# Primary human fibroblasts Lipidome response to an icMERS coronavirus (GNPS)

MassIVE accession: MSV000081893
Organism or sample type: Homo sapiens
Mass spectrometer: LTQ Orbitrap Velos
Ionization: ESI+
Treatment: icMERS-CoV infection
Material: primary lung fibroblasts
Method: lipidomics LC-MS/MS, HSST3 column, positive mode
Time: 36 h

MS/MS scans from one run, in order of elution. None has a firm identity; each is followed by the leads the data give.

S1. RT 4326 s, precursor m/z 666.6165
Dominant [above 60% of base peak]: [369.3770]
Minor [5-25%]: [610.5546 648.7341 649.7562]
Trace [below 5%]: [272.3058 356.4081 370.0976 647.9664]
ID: Ion formula probably C45H80NO2+. This scan alone may not settle the call.

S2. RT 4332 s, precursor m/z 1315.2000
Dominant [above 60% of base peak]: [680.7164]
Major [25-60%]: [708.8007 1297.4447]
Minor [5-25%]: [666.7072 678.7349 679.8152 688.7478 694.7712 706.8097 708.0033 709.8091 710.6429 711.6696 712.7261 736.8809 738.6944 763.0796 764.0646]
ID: Ion formula probably C90H156NO4+. This ion alone may not settle the call. Some main peaks are unassigned, so the spectrum may be mixed.

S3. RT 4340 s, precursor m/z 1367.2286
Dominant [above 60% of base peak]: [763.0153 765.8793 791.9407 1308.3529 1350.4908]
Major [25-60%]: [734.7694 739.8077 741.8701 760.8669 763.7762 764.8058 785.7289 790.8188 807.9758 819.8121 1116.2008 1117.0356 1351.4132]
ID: Ion formula probably C94H160NO4+. This ion alone may not settle the call. Some main peaks are unassigned, so the spectrum may be mixed.

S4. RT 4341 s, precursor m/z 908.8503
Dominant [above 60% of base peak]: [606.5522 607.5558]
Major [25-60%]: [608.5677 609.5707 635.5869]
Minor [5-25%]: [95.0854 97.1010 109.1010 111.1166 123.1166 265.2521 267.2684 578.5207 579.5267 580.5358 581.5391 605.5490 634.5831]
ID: Fragments with one fitting formula: 123.1166 C9H15+, 111.1166 C8H15+, 109.1010 C8H13+, 97.1010 C7H13+, 95.0854 C7H11+. No confident formula. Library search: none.

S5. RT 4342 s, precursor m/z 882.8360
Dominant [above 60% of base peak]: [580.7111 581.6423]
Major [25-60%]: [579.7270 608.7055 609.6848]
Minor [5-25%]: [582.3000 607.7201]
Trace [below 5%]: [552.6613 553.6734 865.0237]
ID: Ion formula probably C55H110NO6+. What was isolated is the M+2 isotope of that ion.

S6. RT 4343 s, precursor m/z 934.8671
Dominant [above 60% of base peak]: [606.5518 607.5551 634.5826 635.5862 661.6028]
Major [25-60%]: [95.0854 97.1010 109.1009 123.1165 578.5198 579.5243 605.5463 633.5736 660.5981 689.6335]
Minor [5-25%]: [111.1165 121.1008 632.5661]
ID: Ion formula probably C59H114NO6+. What was isolated is the M+2 isotope of that ion.

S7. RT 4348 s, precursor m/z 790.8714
Dominant [above 60% of base peak]: [790.8704 [precursor]]
Minor [5-25%]: [534.5956 [C37H76N+]]
Trace [below 5%]: [506.5643 [C35H72N+] 520.5793 [C36H74N+] 535.5988 538.5906 [C36H76NO+] 562.6266 [C39H80N+] 772.8611 [C54H110N+ loss of H2O] 773.8657]
ID: Tentatively N,N-dioctadecyloctadecan-1-amine oxide, CCCCCCCCCCCCCCCCCC[N+]([O-])(CCCCCCCCCCCCCCCCCC)CCCCCCCCCCCCCCCCCC or a related isomer (C54H111NO, [M+H]+).
Candidates for C54H111NO [M+H]+, with the chance of each: 60% N,N-dioctadecyloctadecan-1-amine oxide, CCCCCCCCCCCCCCCCCC[N+]([O-])(CCCCCCCCCCCCCCCCCC)CCCCCCCCCCCCCCCCCC | 40% none of these

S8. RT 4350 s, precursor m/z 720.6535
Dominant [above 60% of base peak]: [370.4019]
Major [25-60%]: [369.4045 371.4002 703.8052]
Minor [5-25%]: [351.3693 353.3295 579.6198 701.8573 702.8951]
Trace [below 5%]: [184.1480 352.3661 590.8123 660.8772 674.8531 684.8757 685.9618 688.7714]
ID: Ion formula probably C45H86NO5+. This scan alone may not settle the call.

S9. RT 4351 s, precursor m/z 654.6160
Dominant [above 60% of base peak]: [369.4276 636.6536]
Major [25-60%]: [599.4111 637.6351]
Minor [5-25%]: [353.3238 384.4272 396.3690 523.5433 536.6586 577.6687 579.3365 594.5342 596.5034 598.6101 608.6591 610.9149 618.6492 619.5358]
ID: Ion formula probably C44H80NO2+. This scan alone may not settle the call.

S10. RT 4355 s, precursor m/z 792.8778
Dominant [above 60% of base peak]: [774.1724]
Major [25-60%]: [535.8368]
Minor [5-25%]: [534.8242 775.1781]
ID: Ion formula probably C54H112NO+. What was isolated is the M+2 isotope of that ion.

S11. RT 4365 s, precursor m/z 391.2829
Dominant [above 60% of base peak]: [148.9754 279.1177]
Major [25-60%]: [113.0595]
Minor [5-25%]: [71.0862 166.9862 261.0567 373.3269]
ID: Ion formula probably C22H40NaO4+. This scan alone may not settle the call. Some main peaks are unassigned, so the spectrum may be mixed.

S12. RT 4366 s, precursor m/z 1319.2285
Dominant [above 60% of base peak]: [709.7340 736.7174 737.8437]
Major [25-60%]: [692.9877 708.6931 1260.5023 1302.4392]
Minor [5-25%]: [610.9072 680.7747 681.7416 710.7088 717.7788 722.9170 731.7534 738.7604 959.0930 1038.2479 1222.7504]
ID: Ion formula probably C90H160NO4+. This ion alone may not settle the call. Some main peaks are unassigned, so the spectrum may be mixed.

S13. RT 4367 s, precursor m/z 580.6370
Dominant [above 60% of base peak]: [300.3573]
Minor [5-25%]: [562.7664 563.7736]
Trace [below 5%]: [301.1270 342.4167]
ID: Ion formula probably C39H82NO+.

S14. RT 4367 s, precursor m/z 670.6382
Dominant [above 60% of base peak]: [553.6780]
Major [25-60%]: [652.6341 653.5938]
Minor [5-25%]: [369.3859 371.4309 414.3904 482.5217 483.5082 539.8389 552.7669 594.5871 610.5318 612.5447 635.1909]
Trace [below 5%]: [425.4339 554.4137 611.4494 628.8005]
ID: Reads as inorganic or metal-containing ion. This scan alone may not settle the call.

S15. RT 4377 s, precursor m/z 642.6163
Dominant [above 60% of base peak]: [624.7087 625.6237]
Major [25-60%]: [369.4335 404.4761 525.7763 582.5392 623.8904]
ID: Ion formula probably C43H80NO2+.

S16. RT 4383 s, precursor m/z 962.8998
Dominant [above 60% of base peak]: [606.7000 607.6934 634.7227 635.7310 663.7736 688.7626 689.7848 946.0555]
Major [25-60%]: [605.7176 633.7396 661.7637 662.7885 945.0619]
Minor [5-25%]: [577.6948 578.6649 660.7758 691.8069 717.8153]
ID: Ion formula probably C61H118NO6+. What was isolated is the M+2 isotope of that ion.

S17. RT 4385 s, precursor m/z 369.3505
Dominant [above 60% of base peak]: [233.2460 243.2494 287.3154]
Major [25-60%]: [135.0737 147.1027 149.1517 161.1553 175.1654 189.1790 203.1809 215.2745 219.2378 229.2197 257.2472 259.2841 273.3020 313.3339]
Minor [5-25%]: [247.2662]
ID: The ion is C27H45+. This scan alone may not settle the call. Some main peaks are unassigned, so the spectrum may be mixed.

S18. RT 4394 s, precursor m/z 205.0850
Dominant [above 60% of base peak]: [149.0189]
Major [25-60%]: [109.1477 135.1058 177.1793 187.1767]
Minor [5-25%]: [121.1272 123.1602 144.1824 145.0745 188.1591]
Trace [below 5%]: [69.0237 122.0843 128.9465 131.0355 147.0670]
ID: The ion is C12H13O3+. This scan alone may not settle the call. Some main peaks are unassigned, so the spectrum may be mixed.

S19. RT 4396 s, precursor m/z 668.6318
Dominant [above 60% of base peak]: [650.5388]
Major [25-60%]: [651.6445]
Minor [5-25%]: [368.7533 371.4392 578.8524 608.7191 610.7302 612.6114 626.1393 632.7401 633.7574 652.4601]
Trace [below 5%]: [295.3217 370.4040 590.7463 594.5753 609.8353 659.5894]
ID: Ion formula probably C45H82NO2+. This scan alone may not settle the call.

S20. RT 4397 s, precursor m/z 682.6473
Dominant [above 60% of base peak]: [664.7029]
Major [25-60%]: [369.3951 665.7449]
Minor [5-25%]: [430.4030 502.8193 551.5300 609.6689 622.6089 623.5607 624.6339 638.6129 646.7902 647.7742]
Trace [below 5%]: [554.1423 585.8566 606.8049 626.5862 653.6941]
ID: Ion formula probably C46H84NO2+. This scan alone may not settle the call.

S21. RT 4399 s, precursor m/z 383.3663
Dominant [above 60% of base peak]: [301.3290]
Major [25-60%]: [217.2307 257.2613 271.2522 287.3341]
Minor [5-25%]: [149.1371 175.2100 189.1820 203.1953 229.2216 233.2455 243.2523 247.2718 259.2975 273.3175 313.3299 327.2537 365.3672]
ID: The ion is C28H47+. This scan alone may not settle the call. Some main peaks are unassigned, so the spectrum may be mixed.

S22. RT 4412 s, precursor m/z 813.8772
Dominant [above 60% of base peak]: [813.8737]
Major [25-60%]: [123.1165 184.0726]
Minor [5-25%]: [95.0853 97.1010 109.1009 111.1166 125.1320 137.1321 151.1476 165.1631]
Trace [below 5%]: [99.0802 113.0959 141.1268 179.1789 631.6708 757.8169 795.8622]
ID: Fragments with one fitting formula: 165.1631 C12H21+, 151.1476 C11H19+, 137.1321 C10H17+, 125.1320 C9H17+, 123.1165 C9H15+, 111.1166 C8H15+, 109.1009 C8H13+, 97.1010 C7H13+, 95.0853 C7H11+. No confident formula. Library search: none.

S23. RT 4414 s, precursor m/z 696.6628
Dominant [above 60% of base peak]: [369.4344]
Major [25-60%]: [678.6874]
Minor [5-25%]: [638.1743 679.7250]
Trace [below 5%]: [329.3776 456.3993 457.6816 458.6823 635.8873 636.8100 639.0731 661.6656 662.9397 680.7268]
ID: Ion formula probably C47H86NO2+. This scan alone may not settle the call.

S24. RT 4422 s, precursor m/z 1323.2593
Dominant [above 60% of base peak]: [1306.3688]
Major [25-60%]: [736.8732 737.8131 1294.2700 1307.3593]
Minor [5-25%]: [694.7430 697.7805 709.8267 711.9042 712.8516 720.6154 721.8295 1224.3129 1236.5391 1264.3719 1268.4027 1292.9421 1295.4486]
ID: Ion formula probably C90H164NO4+. This ion alone may not settle the call. Some main peaks are unassigned, so the spectrum may be mixed.

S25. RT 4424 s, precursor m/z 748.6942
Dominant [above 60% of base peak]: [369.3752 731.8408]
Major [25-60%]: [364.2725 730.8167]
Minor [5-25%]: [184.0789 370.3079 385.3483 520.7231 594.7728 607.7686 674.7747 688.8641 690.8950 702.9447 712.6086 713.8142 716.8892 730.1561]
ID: Ion formula probably C51H90NO2+.
